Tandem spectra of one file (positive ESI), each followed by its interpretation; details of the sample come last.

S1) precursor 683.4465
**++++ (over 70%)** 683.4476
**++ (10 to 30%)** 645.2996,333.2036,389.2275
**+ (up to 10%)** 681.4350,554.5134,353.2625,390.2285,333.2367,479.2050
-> Ion formula probably C39H64NaO8+. A better scan would help confirm this. Observed at 9.0 min.

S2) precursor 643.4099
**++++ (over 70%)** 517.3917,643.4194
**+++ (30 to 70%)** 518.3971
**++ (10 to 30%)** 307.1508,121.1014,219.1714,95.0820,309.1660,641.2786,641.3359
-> Low-mass fragments fit 121.1014 C9H13+. No formula scored well. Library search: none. Observed at 10.4 min.

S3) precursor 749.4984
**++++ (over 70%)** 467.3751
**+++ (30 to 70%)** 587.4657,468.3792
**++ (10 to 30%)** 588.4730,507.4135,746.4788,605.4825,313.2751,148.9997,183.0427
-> No formula scored well. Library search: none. Observed at 10.5 min.

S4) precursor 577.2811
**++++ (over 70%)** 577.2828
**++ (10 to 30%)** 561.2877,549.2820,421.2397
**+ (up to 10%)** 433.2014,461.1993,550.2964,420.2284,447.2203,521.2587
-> Ion formula probably C35H37N4O4+. This ion alone may not settle the call. Observed at 10.7 min.

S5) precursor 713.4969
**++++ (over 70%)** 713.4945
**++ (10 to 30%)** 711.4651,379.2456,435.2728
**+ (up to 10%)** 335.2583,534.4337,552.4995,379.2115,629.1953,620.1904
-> No formula scored well. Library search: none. Observed at 10.8 min.

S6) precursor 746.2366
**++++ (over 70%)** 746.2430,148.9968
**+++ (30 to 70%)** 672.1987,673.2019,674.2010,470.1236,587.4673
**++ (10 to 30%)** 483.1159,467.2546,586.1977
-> No formula scored well. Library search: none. Observed at 10.8 min.

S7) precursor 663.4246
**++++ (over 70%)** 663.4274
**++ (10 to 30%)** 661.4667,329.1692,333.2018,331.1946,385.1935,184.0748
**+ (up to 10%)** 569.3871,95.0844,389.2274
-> No formula scored well. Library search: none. Observed at 11.1 min.

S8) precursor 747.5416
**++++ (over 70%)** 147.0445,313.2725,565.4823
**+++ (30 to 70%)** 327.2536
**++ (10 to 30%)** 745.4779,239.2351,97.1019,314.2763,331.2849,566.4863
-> Assigned ions: 313.2725 C19H37O3+, 147.0445 C9H7O2+. Ion formula probably C44H75O9+. Observed at 11.8 min.

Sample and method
Sample origin: Citrus sinensis
Mass spectrometer: maXis 4G
Preparation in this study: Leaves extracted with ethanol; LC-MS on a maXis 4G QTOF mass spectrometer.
Extract: ethanol
Material: leaf
Method: maXis 4G LC-MS
Data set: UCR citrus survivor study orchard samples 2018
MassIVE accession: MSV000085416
